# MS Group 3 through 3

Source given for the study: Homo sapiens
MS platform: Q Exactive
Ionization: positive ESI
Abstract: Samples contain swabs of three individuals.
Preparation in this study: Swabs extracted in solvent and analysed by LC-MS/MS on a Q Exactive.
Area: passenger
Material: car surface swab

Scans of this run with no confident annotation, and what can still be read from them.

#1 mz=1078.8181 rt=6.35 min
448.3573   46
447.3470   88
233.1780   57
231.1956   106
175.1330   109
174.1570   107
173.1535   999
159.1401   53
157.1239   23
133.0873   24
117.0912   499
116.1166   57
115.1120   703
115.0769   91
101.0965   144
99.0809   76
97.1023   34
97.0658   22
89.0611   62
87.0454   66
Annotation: By mass alone: 117.0912 C6H13O2+, 115.1120 C7H15O+, 101.0965 C6H13O+, 99.0809 C6H11O+.

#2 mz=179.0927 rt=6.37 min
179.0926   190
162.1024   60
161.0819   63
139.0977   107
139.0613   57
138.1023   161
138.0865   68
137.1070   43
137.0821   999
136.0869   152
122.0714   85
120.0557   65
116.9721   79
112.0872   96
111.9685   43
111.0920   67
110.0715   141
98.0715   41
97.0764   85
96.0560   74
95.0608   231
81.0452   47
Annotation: Likely formula C8H10N4O ([M+H]+, ion C8H11N4O+). Confidence 0.84.
Peaks:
81.0452: C4H5N2+ loss of C4H6N2O
95.0608: C5H7N2+ loss of C3H4N2O
96.0560: C4H6N3+ loss of C4H5NO
97.0764: C5H9N2+ loss of C3H2N2O
98.0715: C4H8N3+ loss of C4H3NO
110.0715: C5H8N3+ loss of C3H3NO
111.0920: C6H11N2+ loss of C2N2O
112.0872: C5H10N3+ loss of C3HNO
120.0557: C6H6N3+ loss of C2H5NO
122.0714: C6H8N3+ loss of C2H3NO
136.0869: C7H10N3+ loss of HNCO
137.0821: C6H9N4+ loss of C2H2O
139.0613: C5H7N4O+ loss of C3H4
161.0819: C8H9N4+ loss of H2O
179.0926: precursor

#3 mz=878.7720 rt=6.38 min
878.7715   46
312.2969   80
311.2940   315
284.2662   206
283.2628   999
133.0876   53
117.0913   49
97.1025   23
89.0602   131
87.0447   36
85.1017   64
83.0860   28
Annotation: By mass alone: 89.0602 C4H9O2+, 85.1017 C6H13+.

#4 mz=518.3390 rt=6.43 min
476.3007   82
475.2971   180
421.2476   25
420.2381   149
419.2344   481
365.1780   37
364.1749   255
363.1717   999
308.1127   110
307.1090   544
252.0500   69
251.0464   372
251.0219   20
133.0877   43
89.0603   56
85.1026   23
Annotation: Ion formula probably C30H49NO4P+. Confidence 0.70.
Peaks:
251.0464: C12H12O4P+
307.1090: C16H20O4P+
363.1717: C20H28O4P+
419.2344: C24H36O4P+ loss of C6H13N
475.2971: C28H44O4P+ loss of C2H5N

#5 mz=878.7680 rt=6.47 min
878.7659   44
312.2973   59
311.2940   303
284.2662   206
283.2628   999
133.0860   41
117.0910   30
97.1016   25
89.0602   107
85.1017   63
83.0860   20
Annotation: By mass alone: 89.0602 C4H9O2+, 85.1017 C6H13+.

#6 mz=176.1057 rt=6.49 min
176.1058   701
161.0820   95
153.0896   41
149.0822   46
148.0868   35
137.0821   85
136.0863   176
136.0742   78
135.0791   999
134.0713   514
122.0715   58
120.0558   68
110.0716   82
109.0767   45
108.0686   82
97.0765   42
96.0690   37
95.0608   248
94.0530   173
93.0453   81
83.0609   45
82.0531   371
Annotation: By mass alone: 137.0821 C6H9N4+, 136.0863 C7H10N3+, 134.0713 C7H8N3+, 122.0715 C6H8N3+, 120.0558 C6H6N3+.

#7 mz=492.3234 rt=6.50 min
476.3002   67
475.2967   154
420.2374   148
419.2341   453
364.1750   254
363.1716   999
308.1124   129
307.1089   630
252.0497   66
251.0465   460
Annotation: [M+NH4]+ of C28H43O4P; best candidate, uncertain: bis(2,4-ditert-butylphenyl) hydrogen phosphate, CC(C)(C)c1ccc(OP(=O)(O)Oc2ccc(C(C)(C)C)cc2C(C)(C)C)c(C(C)(C)C)c1. Likely class: Organic phosphoric acids and derivatives. Confidence 0.64.
Peaks:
251.0465: C12H12O4P+
307.1089: C16H20O4P+
363.1716: C20H28O4P+
419.2341: C24H36O4P+ loss of C4H11N
475.2967: C28H44O4P+ loss of NH3
Ranked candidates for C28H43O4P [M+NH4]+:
bis(2,4-ditert-butylphenyl) hydrogen phosphate, CC(C)(C)c1ccc(OP(=O)(O)Oc2ccc(C(C)(C)C)cc2C(C)(C)C)c(C(C)(C)C)c1: 0.64
bis(2,6-ditert-butylphenyl) hydrogen phosphate, CC(C)(C)c1cccc(C(C)(C)C)c1OP(=O)(O)Oc1c(C(C)(C)C)cccc1C(C)(C)C: 0.04
bis(3,5-ditert-butylphenyl) hydrogen phosphate, CC(C)(C)c1cc(OP(=O)(O)Oc2cc(C(C)(C)C)cc(C(C)(C)C)c2)cc(C(C)(C)C)c1: 0.03
none of these: 0.29

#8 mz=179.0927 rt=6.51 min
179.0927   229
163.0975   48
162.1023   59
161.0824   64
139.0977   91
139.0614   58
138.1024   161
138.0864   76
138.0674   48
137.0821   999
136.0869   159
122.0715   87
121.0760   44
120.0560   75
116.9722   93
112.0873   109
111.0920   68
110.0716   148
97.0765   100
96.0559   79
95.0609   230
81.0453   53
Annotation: Likely formula C8H10N4O ([M+H]+, ion C8H11N4O+). Confidence 0.83.
Peaks:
81.0453: C4H5N2+ loss of C4H6N2O
95.0609: C5H7N2+ loss of C3H4N2O
96.0559: C4H6N3+ loss of C4H5NO
97.0765: C5H9N2+ loss of C3H2N2O
110.0716: C5H8N3+ loss of C3H3NO
111.0920: C6H11N2+ loss of C2N2O
112.0873: C5H10N3+ loss of C3HNO
120.0560: C6H6N3+ loss of C2H5NO
121.0760: C7H9N2+ loss of CH2N2O
122.0715: C6H8N3+ loss of C2H3NO
136.0869: C7H10N3+ loss of HNCO
137.0821: C6H9N4+ loss of C2H2O
139.0614: C5H7N4O+ loss of C3H4
161.0824: C8H9N4+ loss of H2O
179.0927: precursor

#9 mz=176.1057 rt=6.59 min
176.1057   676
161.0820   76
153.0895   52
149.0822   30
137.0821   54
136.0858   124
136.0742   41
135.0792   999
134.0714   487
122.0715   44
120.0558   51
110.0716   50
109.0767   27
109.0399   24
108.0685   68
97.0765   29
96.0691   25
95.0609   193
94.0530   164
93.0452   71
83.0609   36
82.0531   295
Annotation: By mass alone: 137.0821 C6H9N4+, 134.0714 C7H8N3+, 120.0558 C6H6N3+.

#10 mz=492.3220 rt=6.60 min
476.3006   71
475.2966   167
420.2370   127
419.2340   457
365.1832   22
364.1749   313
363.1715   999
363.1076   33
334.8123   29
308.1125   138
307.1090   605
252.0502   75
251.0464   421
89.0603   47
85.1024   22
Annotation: [M+NH4]+ of C28H43O4P; best candidate, uncertain: bis(2,4-ditert-butylphenyl) hydrogen phosphate, CC(C)(C)c1ccc(OP(=O)(O)Oc2ccc(C(C)(C)C)cc2C(C)(C)C)c(C(C)(C)C)c1. Likely class: Organic phosphoric acids and derivatives. Confidence 0.63.
Peaks:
251.0464: C12H12O4P+
307.1090: C16H20O4P+
363.1715: C20H28O4P+
419.2340: C24H36O4P+ loss of C4H11N
475.2966: C28H44O4P+ loss of NH3
Ranked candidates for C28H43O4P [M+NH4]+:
bis(2,4-ditert-butylphenyl) hydrogen phosphate, CC(C)(C)c1ccc(OP(=O)(O)Oc2ccc(C(C)(C)C)cc2C(C)(C)C)c(C(C)(C)C)c1: 0.63
bis(2,6-ditert-butylphenyl) hydrogen phosphate, CC(C)(C)c1cccc(C(C)(C)C)c1OP(=O)(O)Oc1c(C(C)(C)C)cccc1C(C)(C)C: 0.04
bis(3,5-ditert-butylphenyl) hydrogen phosphate, CC(C)(C)c1cc(OP(=O)(O)Oc2cc(C(C)(C)C)cc(C(C)(C)C)c2)cc(C(C)(C)C)c1: 0.03
none of these: 0.30

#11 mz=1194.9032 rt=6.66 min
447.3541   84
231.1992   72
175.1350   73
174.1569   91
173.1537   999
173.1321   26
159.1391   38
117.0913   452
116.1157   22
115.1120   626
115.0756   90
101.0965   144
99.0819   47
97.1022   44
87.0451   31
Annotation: By mass alone: 173.1537 C10H21O2+, 117.0913 C6H13O2+, 115.1120 C7H15O+, 115.0756 C6H11O2+, 101.0965 C6H13O+.

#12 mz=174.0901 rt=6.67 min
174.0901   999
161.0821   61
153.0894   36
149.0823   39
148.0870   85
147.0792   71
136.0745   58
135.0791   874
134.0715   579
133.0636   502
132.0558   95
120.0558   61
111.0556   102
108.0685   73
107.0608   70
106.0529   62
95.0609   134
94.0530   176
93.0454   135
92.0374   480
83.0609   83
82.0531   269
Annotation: By mass alone: 134.0715 C7H8N3+, 132.0558 C7H6N3+, 120.0558 C6H6N3+, 107.0608 C6H7N2+, 95.0609 C5H7N2+.

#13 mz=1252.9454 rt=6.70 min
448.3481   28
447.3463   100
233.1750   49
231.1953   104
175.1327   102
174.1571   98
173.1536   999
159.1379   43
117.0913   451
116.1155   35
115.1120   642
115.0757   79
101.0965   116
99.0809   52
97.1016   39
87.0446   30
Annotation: By mass alone: 117.0913 C6H13O2+, 115.1120 C7H15O+, 115.0757 C6H11O2+, 101.0965 C6H13O+, 99.0809 C6H11O+.

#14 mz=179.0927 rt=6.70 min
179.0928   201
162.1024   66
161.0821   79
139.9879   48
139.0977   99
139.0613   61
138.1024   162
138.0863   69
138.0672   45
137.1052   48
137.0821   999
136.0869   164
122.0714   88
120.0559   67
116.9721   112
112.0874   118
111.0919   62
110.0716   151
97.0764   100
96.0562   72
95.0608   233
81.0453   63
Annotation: Likely formula C8H10N4O ([M+H]+, ion C8H11N4O+). Confidence 0.84.
Peaks:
81.0453: C4H5N2+ loss of C4H6N2O
95.0608: C5H7N2+ loss of C3H4N2O
96.0562: C4H6N3+ loss of C4H5NO
97.0764: C5H9N2+ loss of C3H2N2O
110.0716: C5H8N3+ loss of C3H3NO
111.0919: C6H11N2+ loss of C2N2O
112.0874: C5H10N3+ loss of C3HNO
120.0559: C6H6N3+ loss of C2H5NO
122.0714: C6H8N3+ loss of C2H3NO
136.0869: C7H10N3+ loss of HNCO
137.0821: C6H9N4+ loss of C2H2O
138.0672: C6H8N3O+ loss of C2H3N
139.0613: C5H7N4O+ loss of C3H4
161.0821: C8H9N4+ loss of H2O
179.0928: precursor

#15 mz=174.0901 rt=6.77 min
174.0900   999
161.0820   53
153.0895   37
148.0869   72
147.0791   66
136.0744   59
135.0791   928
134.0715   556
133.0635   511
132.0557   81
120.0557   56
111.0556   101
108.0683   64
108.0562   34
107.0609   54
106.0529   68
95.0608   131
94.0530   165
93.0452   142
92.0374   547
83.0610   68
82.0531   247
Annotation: By mass alone: 134.0715 C7H8N3+, 132.0557 C7H6N3+, 120.0557 C6H6N3+, 107.0609 C6H7N2+.

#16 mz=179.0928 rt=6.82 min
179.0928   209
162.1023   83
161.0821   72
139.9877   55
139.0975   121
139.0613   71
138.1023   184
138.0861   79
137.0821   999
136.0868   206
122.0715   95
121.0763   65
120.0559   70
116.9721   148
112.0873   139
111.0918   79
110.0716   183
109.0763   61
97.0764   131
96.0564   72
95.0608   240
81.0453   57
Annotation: Likely formula C8H10N4O ([M+H]+, ion C8H11N4O+). Confidence 0.83.
Peaks:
81.0453: C4H5N2+ loss of C4H6N2O
95.0608: C5H7N2+ loss of C3H4N2O
96.0564: C4H6N3+ loss of C4H5NO
97.0764: C5H9N2+ loss of C3H2N2O
109.0763: C6H9N2+ loss of C2H2N2O
110.0716: C5H8N3+ loss of C3H3NO
111.0918: C6H11N2+ loss of C2N2O
112.0873: C5H10N3+ loss of C3HNO
120.0559: C6H6N3+ loss of C2H5NO
121.0763: C7H9N2+ loss of CH2N2O
122.0715: C6H8N3+ loss of C2H3NO
136.0868: C7H10N3+ loss of HNCO
137.0821: C6H9N4+ loss of C2H2O
139.0613: C5H7N4O+ loss of C3H4
161.0821: C8H9N4+ loss of H2O
179.0928: precursor

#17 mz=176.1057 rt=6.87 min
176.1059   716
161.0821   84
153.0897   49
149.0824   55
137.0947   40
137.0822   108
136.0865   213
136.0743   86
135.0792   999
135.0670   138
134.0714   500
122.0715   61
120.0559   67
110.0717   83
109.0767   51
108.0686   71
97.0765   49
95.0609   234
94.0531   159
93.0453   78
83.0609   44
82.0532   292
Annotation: By mass alone: 149.0824 C7H9N4+, 137.0822 C6H9N4+, 136.0865 C7H10N3+, 134.0714 C7H8N3+, 122.0715 C6H8N3+, 120.0559 C6H6N3+, 109.0767 C6H9N2+.

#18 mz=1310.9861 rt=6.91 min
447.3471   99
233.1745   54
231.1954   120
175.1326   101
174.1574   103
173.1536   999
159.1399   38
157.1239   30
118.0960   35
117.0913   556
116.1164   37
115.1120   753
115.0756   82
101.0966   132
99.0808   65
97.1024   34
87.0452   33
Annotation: By mass alone: 117.0913 C6H13O2+, 115.1120 C7H15O+, 115.0756 C6H11O2+, 101.0966 C6H13O+, 99.0808 C6H11O+.

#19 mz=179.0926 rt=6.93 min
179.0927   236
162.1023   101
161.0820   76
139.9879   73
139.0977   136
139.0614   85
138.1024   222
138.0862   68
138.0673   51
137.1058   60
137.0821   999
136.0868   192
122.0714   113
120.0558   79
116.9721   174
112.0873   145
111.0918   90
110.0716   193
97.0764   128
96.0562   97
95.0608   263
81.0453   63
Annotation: Likely formula C8H10N4O ([M+H]+, ion C8H11N4O+). Confidence 0.83.
Peaks:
81.0453: C4H5N2+ loss of C4H6N2O
95.0608: C5H7N2+ loss of C3H4N2O
96.0562: C4H6N3+ loss of C4H5NO
97.0764: C5H9N2+ loss of C3H2N2O
110.0716: C5H8N3+ loss of C3H3NO
111.0918: C6H11N2+ loss of C2N2O
112.0873: C5H10N3+ loss of C3HNO
120.0558: C6H6N3+ loss of C2H5NO
122.0714: C6H8N3+ loss of C2H3NO
136.0868: C7H10N3+ loss of HNCO
137.0821: C6H9N4+ loss of C2H2O
139.0614: C5H7N4O+ loss of C3H4
161.0820: C8H9N4+ loss of H2O
179.0927: precursor

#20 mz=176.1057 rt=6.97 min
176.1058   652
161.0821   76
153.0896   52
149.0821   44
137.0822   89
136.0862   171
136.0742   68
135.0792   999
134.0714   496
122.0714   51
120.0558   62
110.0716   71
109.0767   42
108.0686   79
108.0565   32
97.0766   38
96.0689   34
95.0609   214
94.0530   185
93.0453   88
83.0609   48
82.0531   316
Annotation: By mass alone: 161.0821 C8H9N4+, 137.0822 C6H9N4+, 134.0714 C7H8N3+, 122.0714 C6H8N3+, 120.0558 C6H6N3+.

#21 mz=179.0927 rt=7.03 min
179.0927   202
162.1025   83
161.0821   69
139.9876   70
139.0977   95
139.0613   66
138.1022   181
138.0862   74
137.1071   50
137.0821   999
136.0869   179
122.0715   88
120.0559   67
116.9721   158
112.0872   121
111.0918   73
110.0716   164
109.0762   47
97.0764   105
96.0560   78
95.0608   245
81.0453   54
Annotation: Likely formula C8H10N4O ([M+H]+, ion C8H11N4O+). Confidence 0.83.
Peaks:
81.0453: C4H5N2+ loss of C4H6N2O
95.0608: C5H7N2+ loss of C3H4N2O
96.0560: C4H6N3+ loss of C4H5NO
97.0764: C5H9N2+ loss of C3H2N2O
109.0762: C6H9N2+ loss of C2H2N2O
110.0716: C5H8N3+ loss of C3H3NO
111.0918: C6H11N2+ loss of C2N2O
112.0872: C5H10N3+ loss of C3HNO
120.0559: C6H6N3+ loss of C2H5NO
122.0715: C6H8N3+ loss of C2H3NO
136.0869: C7H10N3+ loss of HNCO
137.0821: C6H9N4+ loss of C2H2O
139.0613: C5H7N4O+ loss of C3H4
161.0821: C8H9N4+ loss of H2O
179.0927: precursor

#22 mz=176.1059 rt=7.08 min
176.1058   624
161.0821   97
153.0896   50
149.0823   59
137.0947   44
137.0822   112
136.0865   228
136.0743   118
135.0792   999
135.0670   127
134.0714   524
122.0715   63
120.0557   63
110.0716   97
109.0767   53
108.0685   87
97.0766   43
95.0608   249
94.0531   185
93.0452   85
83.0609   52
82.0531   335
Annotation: By mass alone: 149.0823 C7H9N4+, 137.0822 C6H9N4+, 136.0865 C7H10N3+, 134.0714 C7H8N3+, 122.0715 C6H8N3+, 120.0557 C6H6N3+, 110.0716 C5H8N3+, 109.0767 C6H9N2+.
